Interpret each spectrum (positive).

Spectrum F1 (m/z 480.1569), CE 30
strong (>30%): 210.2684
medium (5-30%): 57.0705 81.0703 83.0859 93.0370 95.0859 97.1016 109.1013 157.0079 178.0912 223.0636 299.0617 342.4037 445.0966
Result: Fragments with one fitting formula: 109.1013 C8H13+, 97.1016 C7H13+, 95.0859 C7H11+, 83.0859 C6H11+, 81.0703 C6H9+. No formula scored well. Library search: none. Retention time: 1466 s.

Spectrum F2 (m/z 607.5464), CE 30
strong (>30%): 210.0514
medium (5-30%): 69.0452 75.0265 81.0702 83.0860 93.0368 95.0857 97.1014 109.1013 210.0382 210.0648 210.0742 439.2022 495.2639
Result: Fragments with one fitting formula: 109.1013 C8H13+, 97.1014 C7H13+, 95.0857 C7H11+, 83.0860 C6H11+, 81.0702 C6H9+, 69.0452 C3H5N2+. No formula scored well. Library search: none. Retention time: 1469 s.

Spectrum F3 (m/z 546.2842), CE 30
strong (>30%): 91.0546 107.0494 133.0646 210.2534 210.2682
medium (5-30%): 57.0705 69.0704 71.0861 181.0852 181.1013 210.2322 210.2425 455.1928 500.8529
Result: Fragments with one fitting formula: 133.0646 C9H9O+, 107.0494 C7H7O+, 91.0546 C7H7+, 71.0861 C5H11+, 69.0704 C5H9+. No formula scored well. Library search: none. Retention time: 1466 s.

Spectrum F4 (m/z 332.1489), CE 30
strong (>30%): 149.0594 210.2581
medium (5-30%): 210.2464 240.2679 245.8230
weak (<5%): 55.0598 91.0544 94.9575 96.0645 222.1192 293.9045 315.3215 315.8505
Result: Ion formula probably C18H22NO5+. Retention time: 1470 s.
Peak formulas, by exact mass: 149.0594: C9H9O2+; 91.0544: C7H7+

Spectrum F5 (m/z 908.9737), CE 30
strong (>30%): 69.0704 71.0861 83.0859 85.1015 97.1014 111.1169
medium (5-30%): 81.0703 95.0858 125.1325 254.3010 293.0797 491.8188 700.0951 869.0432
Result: Fragments with one fitting formula: 125.1325 C9H17+, 111.1169 C8H15+, 97.1014 C7H13+, 95.0858 C7H11+, 85.1015 C6H13+, 83.0859 C6H11+, 81.0703 C6H9+, 71.0861 C5H11+, 69.0704 C5H9+. No formula scored well. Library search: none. Retention time: 1465 s.

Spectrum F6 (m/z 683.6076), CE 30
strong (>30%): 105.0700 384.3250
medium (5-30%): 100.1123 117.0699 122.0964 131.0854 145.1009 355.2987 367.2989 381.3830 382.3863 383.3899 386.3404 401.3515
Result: Fragments with one fitting formula: 145.1009 C11H13+, 131.0854 C10H11+, 122.0964 C8H12N+, 117.0699 C9H9+, 105.0700 C8H9+, 100.1123 C6H14N+. No formula scored well. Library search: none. Retention time: 1470 s.

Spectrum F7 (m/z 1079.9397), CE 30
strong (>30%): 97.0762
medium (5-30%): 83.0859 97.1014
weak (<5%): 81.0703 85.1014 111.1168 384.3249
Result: Fragments with one fitting formula: 97.1014 C7H13+, 97.0762 C5H9N2+, 83.0859 C6H11+. No formula scored well. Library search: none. Retention time: 1466 s.

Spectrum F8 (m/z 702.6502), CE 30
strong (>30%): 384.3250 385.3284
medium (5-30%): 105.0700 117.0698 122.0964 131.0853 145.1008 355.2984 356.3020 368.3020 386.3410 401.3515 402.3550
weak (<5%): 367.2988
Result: Fragments with one fitting formula: 145.1008 C11H13+, 131.0853 C10H11+, 122.0964 C8H12N+, 117.0698 C9H9+, 105.0700 C8H9+. No formula scored well. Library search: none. The spectrum may be mixed. Retention time: 1466 s.

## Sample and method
Instrument: Thermo Q Exactive HF-X Orbitrap
Study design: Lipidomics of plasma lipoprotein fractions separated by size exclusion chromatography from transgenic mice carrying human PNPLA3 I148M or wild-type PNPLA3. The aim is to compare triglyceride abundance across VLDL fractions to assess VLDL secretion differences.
Run type: pooled QC
Method: reversed phase C30, polarity switching
Run details: sample source: Plasma VLDL Fraction; chromatography: Reversed phase; Thermo Accucore C30 (150 x 2.1 mm, 2.6 µm); material: Blood (plasma)
Study: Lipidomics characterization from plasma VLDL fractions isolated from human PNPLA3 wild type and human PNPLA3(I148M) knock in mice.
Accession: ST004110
